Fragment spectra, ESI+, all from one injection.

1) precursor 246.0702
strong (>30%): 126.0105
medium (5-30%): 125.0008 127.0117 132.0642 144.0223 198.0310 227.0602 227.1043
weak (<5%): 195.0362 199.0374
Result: Reads as iron adduct ion (FeC10H22OS+). (p = 0.53). Eluted at 0.6 min.

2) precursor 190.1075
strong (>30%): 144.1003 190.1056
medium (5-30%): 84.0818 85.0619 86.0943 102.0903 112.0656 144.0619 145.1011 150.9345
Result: Ion formula C8H16NO4+; adduct and structure open. Class: Carboxylic acids and derivatives. This scan alone may not settle the call. (p = 0.90). Eluted at 1.0 min.
Peak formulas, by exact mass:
84.0818 = C5H10N+
86.0943 = C5H12N+
102.0903 = C5H12NO+ (C3H4O3 lost)
144.1003 = C7H14NO2+ (CH2O2 lost)
190.1056 = C8H16NO4+ precursor

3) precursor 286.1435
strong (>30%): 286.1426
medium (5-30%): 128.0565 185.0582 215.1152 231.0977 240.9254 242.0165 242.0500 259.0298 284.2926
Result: Best ion formula, uncertain: C17H20NO3+. Eluted at 1.7 min.

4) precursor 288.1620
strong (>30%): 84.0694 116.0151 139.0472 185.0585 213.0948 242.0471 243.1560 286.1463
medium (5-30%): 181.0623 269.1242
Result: Best ion formula, uncertain: C17H22NO3+. This scan alone may not settle the call. Eluted at 1.9 min.

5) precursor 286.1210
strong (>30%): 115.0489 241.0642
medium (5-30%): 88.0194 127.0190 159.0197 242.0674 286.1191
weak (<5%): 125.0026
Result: Best ion formula, uncertain: C12H20N3O3S+. (p = 0.52). Eluted at 2.1 min.
Peak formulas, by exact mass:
115.0489 = C4H7N2O2+
159.0197 = C5H7N2O2S+
241.0642 = C10H13N2O3S+ (C2H7N lost)
286.1191 = C12H20N3O3S+ precursor

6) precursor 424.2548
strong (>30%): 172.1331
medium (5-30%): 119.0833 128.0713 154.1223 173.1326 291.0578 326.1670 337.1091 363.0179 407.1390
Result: Fragments with one fitting formula: 128.0713 C6H10NO2+. No confident formula. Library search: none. Eluted at 2.2 min.

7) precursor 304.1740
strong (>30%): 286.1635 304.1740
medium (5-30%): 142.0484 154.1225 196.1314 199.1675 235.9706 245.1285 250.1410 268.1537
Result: Best ion formula, uncertain: C14H26NO6+. (p = 0.54). Eluted at 2.3 min.
Ranked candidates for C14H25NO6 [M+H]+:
CC(C)CC1CC(=O)N(CC2(O)OCC(O)C(O)C2O)C1, p=0.37
other, p=0.63
Peak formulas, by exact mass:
142.0484 = C6H8NO3+
154.1225 = C9H16NO+
196.1314 = C11H18NO2+
199.1675 = C12H23O2+
250.1410 = C14H20NO3+ (3 H2O lost)
268.1537 = C14H22NO4+ (2 H2O lost)
286.1635 = C14H24NO5+ (H2O lost)
304.1740 = C14H26NO6+ precursor

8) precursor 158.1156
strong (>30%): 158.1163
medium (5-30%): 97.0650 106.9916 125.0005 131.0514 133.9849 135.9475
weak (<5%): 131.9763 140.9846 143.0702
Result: Ion formula C8H16NO2+; adduct and structure open. This scan alone may not settle the call. Eluted at 2.5 min.

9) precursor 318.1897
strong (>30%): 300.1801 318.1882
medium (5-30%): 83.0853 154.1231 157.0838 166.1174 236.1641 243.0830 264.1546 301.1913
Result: Tentatively the lipid CAR 8:1;O2 (C15H27NO6, [M+H]+). This scan alone may not settle the call. (p = 0.52). Eluted at 2.6 min.
Peak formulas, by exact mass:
83.0853 = C6H11+
154.1231 = C9H16NO+
157.0838 = C8H13O3+
236.1641 = C14H22NO2+ (CH6O4 lost)
300.1801 = C15H26NO5+ (H2O lost)
318.1882 = C15H28NO6+ precursor

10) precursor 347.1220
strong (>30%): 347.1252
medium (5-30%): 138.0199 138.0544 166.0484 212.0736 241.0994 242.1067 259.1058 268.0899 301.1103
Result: Best ion formula, uncertain: C17H19N2O6+. This scan alone may not settle the call. (p = 0.81). Eluted at 2.6 min.
Peak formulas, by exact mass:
138.0544 = C7H8NO2+
166.0484 = C8H8NO3+
259.1058 = C14H15N2O3+ (C3H4O3 lost)
347.1252 = C17H19N2O6+ precursor

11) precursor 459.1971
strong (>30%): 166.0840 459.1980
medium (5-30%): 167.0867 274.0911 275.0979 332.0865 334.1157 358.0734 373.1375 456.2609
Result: No confident formula. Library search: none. Eluted at 3.3 min.

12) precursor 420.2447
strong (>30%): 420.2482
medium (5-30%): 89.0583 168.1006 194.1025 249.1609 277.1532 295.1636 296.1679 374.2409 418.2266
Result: Best ion formula, uncertain: C22H34N3O5+. This scan alone may not settle the call. (p = 0.69). Eluted at 3.5 min.
Peak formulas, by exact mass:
168.1006 = C9H14NO2+
194.1025 = C7H16NO5+
277.1532 = C15H21N2O3+
295.1636 = C15H23N2O4+
374.2409 = C21H32N3O3+ (CH2O2 lost)
420.2482 = C22H34N3O5+ precursor

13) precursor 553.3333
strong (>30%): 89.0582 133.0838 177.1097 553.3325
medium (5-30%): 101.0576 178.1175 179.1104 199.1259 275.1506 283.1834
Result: Fragments with one fitting formula: 89.0582 C4H9O2+. Possible markers: 89.0582 (polyethylene glycol unit). No confident formula. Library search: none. Eluted at 3.6 min.

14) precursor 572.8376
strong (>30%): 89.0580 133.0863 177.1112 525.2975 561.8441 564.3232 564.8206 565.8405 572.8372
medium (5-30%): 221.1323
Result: Fragments with one fitting formula: 89.0580 C4H9O2+. Possible markers: 89.0580 (polyethylene glycol unit). No confident formula. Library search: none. Eluted at 3.6 min.

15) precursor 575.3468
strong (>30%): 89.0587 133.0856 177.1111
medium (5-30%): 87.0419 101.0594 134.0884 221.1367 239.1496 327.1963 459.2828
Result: Fragments with one fitting formula: 89.0587 C4H9O2+, 87.0419 C4H7O2+. Possible markers: 89.0587 (polyethylene glycol unit). No confident formula. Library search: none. Eluted at 3.6 min.

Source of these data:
Source: Homo sapiens
Acquired on: maXis impact HD
This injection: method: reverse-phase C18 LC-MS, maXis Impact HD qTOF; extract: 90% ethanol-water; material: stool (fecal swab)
Study: American Gut Phase 1 - Metabolomics
Repository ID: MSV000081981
